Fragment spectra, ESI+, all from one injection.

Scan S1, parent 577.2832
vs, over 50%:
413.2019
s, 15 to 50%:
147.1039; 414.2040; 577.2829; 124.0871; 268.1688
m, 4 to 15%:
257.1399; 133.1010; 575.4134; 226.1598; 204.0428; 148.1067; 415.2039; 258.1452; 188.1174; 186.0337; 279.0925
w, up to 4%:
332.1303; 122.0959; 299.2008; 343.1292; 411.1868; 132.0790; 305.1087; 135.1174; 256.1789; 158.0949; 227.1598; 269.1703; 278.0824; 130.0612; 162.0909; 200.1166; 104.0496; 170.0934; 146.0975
Small ions: 133.1010 C10H13+, 124.0871 C6H10N3+. No confident formula. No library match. Retention 470 s.

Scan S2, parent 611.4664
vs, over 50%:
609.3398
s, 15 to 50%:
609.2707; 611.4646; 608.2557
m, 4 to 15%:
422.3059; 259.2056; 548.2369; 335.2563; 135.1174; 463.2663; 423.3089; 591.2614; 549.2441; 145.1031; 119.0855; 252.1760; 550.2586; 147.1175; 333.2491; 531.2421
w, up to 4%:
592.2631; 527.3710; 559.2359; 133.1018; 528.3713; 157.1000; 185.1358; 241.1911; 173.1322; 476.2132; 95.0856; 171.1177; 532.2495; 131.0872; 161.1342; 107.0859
The ion is C39H63O5+. This scan alone may not settle the call. Some main peaks are unassigned, so the spectrum may be mixed. Retention 512 s.

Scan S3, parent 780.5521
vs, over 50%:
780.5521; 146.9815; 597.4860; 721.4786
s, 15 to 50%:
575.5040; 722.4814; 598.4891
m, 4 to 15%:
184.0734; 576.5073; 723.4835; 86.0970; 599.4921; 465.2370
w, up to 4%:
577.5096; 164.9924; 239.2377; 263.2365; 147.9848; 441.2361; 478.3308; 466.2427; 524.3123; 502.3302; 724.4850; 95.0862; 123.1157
Ion C42H80NNaO8P+, likely [M+Na]+ of C42H80NO8P; structure open. Estimated probability 0.74. Retention 491 s.
Assigned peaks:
  86.0970 C5H12N+
  146.9815 C2H5NaO4P+
  465.2370 C23H39NaO6P+
  575.5040 C37H67O4+
  721.4786 C39H71NaO8P+ (C3H9N lost)
  780.5521 C42H80NNaO8P+ precursor

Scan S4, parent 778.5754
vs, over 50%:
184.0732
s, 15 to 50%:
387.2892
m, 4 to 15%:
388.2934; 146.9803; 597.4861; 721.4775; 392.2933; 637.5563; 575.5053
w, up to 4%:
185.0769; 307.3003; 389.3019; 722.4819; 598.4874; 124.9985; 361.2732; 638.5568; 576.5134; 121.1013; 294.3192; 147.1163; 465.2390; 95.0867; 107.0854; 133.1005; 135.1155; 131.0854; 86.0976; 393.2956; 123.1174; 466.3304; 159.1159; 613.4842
Ion formula probably C45H81NO7P+. Estimated probability 0.82. Retention 565 s.
Assigned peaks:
  184.0732 C5H15NO4P+
  387.2892 C25H39O3+
  637.5563 C43H73O3+ (C2H8NO4P lost)

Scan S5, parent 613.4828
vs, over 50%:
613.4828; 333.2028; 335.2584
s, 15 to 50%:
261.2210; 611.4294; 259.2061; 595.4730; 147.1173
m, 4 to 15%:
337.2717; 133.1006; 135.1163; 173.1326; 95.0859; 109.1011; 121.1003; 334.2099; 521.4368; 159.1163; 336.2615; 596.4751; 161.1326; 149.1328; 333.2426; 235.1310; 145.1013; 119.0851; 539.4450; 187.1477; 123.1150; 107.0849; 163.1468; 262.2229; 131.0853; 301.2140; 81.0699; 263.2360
The ion is C39H65O5+. Class: Glycerolipids. Estimated probability 0.99. Retention 553 s.
Assigned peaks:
  81.0699 C6H9+
  95.0859 C7H11+
  107.0849 C8H11+
  109.1011 C8H13+
  119.0851 C9H11+
  121.1003 C9H13+
  131.0853 C10H11+
  133.1006 C10H13+
  135.1163 C10H15+
  145.1013 C11H13+
  147.1173 C11H15+
  149.1328 C11H17+
  159.1163 C12H15+
  161.1326 C12H17+
  173.1326 C13H17+
  187.1477 C14H19+
  259.2061 C18H27O+
  261.2210 C18H29O+
  263.2360 C18H31O+
  333.2426 C21H33O3+
  335.2584 C21H35O3+
  521.4368 C36H57O2+ (C3H8O3 lost)
  539.4450 C36H59O3+ (C3H6O2 lost)
  595.4730 C39H63O4+ (H2O lost)
  613.4828 C39H65O5+ precursor

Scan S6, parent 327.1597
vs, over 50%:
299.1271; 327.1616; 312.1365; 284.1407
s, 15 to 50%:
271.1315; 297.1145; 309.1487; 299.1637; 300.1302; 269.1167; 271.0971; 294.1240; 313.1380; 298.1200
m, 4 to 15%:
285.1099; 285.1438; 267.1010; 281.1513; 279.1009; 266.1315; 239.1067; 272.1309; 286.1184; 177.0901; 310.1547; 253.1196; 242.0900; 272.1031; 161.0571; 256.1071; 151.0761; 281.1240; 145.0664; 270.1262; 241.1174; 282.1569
Losses from the precursor: H2O to 309.1487, CO to 299.1637, C2H4 to 299.1271, C4H8 to 271.0971. No confident formula. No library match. Retention 486 s.

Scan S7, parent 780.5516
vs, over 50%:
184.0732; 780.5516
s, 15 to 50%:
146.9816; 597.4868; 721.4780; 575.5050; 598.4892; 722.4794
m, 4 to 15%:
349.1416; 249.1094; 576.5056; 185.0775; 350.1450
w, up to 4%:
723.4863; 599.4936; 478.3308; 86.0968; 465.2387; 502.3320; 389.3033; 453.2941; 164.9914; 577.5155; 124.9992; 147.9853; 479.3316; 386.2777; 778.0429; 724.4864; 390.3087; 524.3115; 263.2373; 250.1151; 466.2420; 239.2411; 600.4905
Ion formula probably C42H80NNaO8P+. Class: Glycerophospholipids. Estimated probability 0.62. Retention 487 s.
Assigned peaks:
  146.9816 C2H5NaO4P+
  249.1094 C12H18NaO4+
  721.4780 C39H71NaO8P+ (C3H9N lost)
  780.5516 C42H80NNaO8P+ precursor

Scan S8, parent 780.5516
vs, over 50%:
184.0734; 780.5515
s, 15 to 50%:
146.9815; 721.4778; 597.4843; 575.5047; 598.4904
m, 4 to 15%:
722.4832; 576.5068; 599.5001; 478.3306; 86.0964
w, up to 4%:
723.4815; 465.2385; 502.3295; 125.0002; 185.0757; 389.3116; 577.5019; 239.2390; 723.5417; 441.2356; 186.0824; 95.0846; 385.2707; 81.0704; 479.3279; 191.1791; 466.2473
Ion formula probably C42H80NNaO8P+. Estimated probability 0.62. Retention 472 s.
Assigned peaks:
  86.0964 C5H12N+
  146.9815 C2H5NaO4P+
  575.5047 C37H67O4+
  599.5001 C37H68NaO4+ (C5H12NO4P lost)
  721.4778 C39H71NaO8P+ (C3H9N lost)
  780.5515 C42H80NNaO8P+ precursor

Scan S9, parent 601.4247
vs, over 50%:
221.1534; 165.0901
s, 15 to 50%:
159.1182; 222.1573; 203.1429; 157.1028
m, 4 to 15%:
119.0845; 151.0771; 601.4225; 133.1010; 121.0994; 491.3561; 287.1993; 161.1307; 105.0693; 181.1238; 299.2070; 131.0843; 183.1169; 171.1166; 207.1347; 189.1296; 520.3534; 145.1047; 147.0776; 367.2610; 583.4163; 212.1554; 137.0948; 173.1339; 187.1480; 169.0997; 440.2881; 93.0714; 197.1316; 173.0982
The ion is C40H57O4+. This scan alone may not settle the call. Estimated probability 0.96. Retention 556 s.
Assigned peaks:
  105.0693 C8H9+
  119.0845 C9H11+
  133.1010 C10H13+
  165.0901 C10H13O2+
  171.1166 C13H15+
  183.1169 C14H15+
  187.1480 C14H19+
  197.1316 C15H17+
  203.1429 C14H19O+
  221.1534 C14H21O2+
  287.1993 C19H27O2+
  601.4225 C40H57O4+ precursor

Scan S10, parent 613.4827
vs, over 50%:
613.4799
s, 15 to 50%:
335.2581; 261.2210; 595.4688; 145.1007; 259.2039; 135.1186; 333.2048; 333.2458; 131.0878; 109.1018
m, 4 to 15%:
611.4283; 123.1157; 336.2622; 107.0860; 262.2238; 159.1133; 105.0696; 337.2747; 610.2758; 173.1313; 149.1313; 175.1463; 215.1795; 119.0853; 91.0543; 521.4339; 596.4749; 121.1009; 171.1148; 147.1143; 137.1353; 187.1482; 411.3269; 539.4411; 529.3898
The ion is C39H65O5+. This scan alone may not settle the call. Retention 550 s.

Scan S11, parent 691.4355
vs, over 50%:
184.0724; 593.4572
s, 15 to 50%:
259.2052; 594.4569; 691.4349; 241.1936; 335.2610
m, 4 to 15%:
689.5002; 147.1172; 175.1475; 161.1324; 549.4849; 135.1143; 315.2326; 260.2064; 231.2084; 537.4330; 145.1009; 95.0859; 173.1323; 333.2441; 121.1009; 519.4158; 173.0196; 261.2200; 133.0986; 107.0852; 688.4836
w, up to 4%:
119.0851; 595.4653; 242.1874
Losses from the precursor: H3PO4 to 593.4572. Small ions: 173.1323 C13H17+, 161.1324 C12H17+, 147.1172 C11H15+, 145.1009 C11H13+, 121.1009 C9H13+, 95.0859 C7H11+. No confident formula. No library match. Retention 550 s.

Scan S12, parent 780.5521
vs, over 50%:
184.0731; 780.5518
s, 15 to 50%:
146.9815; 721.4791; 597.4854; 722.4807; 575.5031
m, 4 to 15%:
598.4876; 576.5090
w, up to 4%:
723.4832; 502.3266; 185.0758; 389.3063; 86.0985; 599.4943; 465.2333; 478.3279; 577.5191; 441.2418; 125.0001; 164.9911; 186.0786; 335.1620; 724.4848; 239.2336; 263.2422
Ion formula probably C42H80NNaO8P+. Estimated probability 0.62. Retention 484 s.
Assigned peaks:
  146.9815 C2H5NaO4P+
  575.5031 C37H67O4+
  721.4791 C39H71NaO8P+ (C3H9N lost)
  780.5518 C42H80NNaO8P+ precursor

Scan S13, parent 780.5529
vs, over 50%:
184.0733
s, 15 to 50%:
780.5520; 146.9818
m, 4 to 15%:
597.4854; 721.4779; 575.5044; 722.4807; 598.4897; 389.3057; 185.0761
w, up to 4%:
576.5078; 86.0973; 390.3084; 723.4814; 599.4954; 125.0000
Ion formula probably C42H80NNaO8P+. Estimated probability 0.62. Retention 524 s.
Assigned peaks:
  146.9818 C2H5NaO4P+
  389.3057 C25H41O3+
  575.5044 C37H67O4+
  721.4779 C39H71NaO8P+ (C3H9N lost)
  780.5520 C42H80NNaO8P+ precursor

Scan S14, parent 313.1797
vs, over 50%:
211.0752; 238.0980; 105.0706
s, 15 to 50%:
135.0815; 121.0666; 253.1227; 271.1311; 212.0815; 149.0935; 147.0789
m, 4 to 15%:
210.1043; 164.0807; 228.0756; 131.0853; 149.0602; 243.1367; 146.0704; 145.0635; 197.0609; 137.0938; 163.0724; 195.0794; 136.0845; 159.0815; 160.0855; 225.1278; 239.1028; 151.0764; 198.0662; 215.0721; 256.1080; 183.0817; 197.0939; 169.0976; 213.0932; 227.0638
Ion C20H25O3+, likely [M+H]+ of C20H24O3; structure open. This scan alone may not settle the call. Estimated probability 0.88. Retention 482 s.
Assigned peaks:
  105.0706 C8H9+
  131.0853 C10H11+ (C10H14O3 lost)
  149.0602 C9H9O2+ (C11H16O lost)
  195.0794 C14H11O+ (C6H14O2 lost)
  210.1043 C15H14O+•
  211.0752 C14H11O2+ (C6H14O lost)
  225.1278 C16H17O+ (C4H8O2 lost)
  238.0980 C16H14O2+•
  253.1227 C17H17O2+ (C3H8O lost)

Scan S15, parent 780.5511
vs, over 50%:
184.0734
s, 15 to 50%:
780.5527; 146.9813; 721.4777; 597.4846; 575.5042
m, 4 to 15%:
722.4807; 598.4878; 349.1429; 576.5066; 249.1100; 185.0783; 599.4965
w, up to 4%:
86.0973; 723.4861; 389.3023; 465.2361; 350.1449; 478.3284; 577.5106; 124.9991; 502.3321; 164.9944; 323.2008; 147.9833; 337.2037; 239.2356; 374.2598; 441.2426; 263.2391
Ion formula probably C42H80NNaO8P+. Estimated probability 0.62. Retention 488 s.
Assigned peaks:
  146.9813 C2H5NaO4P+
  249.1100 C12H18NaO4+
  575.5042 C37H67O4+
  721.4777 C39H71NaO8P+ (C3H9N lost)
  780.5527 C42H80NNaO8P+ precursor

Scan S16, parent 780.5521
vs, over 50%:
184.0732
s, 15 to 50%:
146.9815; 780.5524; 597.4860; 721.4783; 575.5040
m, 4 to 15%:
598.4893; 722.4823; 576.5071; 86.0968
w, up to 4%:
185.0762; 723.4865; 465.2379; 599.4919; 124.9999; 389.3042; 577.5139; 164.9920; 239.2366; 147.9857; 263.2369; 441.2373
Ion formula probably C42H80NNaO8P+. Class: Glycerophospholipids. Estimated probability 0.62. Retention 535 s.
Assigned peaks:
  86.0968 C5H12N+
  146.9815 C2H5NaO4P+
  575.5040 C37H67O4+
  721.4783 C39H71NaO8P+ (C3H9N lost)
  780.5524 C42H80NNaO8P+ precursor

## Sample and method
Source given for the study: food metagenome
Mass spectrometer: maXis
Method: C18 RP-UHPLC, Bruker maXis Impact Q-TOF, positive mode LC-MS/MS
Extract: ethanol
Material: food and beverage
Title: Global Foodomics dataset 3500
Keywords: food
Repository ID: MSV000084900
